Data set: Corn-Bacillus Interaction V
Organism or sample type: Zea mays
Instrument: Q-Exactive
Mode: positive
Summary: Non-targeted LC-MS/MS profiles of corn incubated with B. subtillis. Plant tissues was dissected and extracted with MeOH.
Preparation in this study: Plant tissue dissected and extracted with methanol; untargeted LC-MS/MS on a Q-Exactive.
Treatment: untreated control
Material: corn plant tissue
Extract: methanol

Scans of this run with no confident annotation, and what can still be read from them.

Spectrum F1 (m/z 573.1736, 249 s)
81.0707 ... 20 C6H9+; 89.0602 ... 8 C4H9O2+; 95.0861 ... 11 C7H11+; 103.0761 ... 8 C5H11O2+; 109.1025 ... 10; 117.0922 ... 9; 131.0703 ... 100 C6H11O3+; 132.0742 ... 9; 133.0875 ... 9; 177.0564 ... 9; 202.0623 ... 20 C12H10O3+•; 230.0582 ... 11 C13H10O4+•; 409.1298 ... 7 C23H21O7+; 573.1755 ... 36 precursor
Assignment: Best ion formula, uncertain: C30H30NaO10+. A better scan would help confirm this. Confidence 0.75.

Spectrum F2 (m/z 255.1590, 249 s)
95.0856 ... 4 C7H11+; 109.1013 ... 19 C8H13+; 125.0962 ... 5 C8H13O+; 137.0962 ... 7 C9H13O+; 139.0754 ... 13 C8H11O2+; 149.1327 ... 11 C11H17+; 151.1482 ... 12 C11H19+; 167.1431 ... 8 C11H19O+ loss of C3H4O3; 191.1432 ... 4 C13H19O+ loss of CH2O2 + H2O; 195.1380 ... 100 C12H19O2+ loss of C2H4O2; 196.1414 ... 16; 232.9281 ... 5; 255.1591 ... 10 precursor
Assignment: Ion C14H23O4+, likely [M+H]+ of C14H22O4; structure open. Confidence 0.89.

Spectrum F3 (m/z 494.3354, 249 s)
81.0708 ... 5 C6H9+; 85.0293 ... 4 C4H5O2+; 90.0558 ... 16 C3H8NO2+; 95.0864 ... 6 C7H11+; 314.2685 ... 45 C18H36NO3+; 315.2778 ... 6; 332.2795 ... 100 C18H38NO4+; 333.2823 ... 22; 476.3293 ... 5; 494.3387 ... 40
Assignment: Ion C24H48NO9+, likely [M+H]+ of C24H47NO9; structure open. Confidence 0.85.

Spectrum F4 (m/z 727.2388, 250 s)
107.0501 ... 6 C7H7O+; 119.0492 ... 9 C8H7O+; 147.0442 ... 98 C9H7O2+; 148.0473 ... 9; 167.0702 ... 18 C9H11O3+; 181.0492 ... 8 C9H9O4+; 245.0808 ... 100 C14H13O4+; 246.0844 ... 17; 339.1226 ... 11 C20H19O5+; 367.1178 ... 18 C21H19O6+; 368.1296 ... 6; 399.1444 ... 19 C22H23O7+; 417.1618 ... 6; 599.5125 ... 6
Assignment: Ion C40H39O13+, likely [M+H]+ of C40H38O13; structure open. Confidence 0.74.
Possible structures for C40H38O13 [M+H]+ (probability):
  COc1cc(C2OC(c3cc(OC)c(O)c(OC)c3)C(COC(=O)C=Cc3ccc(O)cc3)C2COC(=O)C=Cc2ccc(O)cc2)cc(C=O)c1O 0.10
  none of these 0.90

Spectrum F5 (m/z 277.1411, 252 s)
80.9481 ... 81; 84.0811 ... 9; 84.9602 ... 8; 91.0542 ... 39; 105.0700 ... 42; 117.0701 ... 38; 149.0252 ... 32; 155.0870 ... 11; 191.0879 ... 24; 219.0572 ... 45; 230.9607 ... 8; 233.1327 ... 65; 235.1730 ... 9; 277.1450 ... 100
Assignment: Low-mass fragments fit 105.0700 C8H9+, 91.0542 C7H7+, 84.0811 C5H10N+.

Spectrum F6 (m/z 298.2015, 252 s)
95.0866 ... 18; 109.1024 ... 18; 119.0868 ... 15; 121.1024 ... 14; 136.1120 ... 24 C9H14N+; 137.0981 ... 7; 165.0933 ... 21; 182.1179 ... 38 C10H16NO2+; 224.1319 ... 15; 232.9315 ... 14; 238.1807 ... 44 C14H24NO2+ loss of C2H4O2; 256.1909 ... 100 C14H26NO3+ loss of C2H2O; 257.1978 ... 22; 298.2013 ... 34 precursor
Assignment: Ion formula C16H28NO4+; adduct and structure open. A better scan would help confirm this. Confidence 0.97.

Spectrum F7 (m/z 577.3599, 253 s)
81.0707 ... 6 C6H9+; 83.0863 ... 4 C6H11+; 95.0858 ... 7 C7H11+; 109.1021 ... 4 C8H13+; 147.0441 ... 19 C9H7O2+; 167.0717 ... 6; 350.0843 ... 3; 505.3344 ... 71 C24H50NaO9+ loss of C3H4O2; 506.3381 ... 25; 577.3567 ... 100 precursor
Assignment: Best ion formula, uncertain: C27H54NaO11+. A better scan would help confirm this. Confidence 0.71.
Possible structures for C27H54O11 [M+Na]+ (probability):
  CCCCCCCCOCCOCCOCCOCCOCCOCCOCCOCCOCCC(=O)O 0.32
  none of these 0.68

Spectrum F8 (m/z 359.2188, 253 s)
79.0552 ... 6 C6H7+; 84.0818 ... 4 C5H10N+; 106.0653 ... 9 C7H8N+; 135.1170 ... 6 C10H15+; 145.1033 ... 4; 162.1279 ... 100 C11H16N+; 163.1313 ... 13; 222.1490 ... 7 C13H20NO2+; 282.1696 ... 18 C15H24NO4+ loss of C2H7NO2
Assignment: Best ion formula, uncertain: C17H31N2O6+. This ion alone may not settle the call. Confidence 0.69.
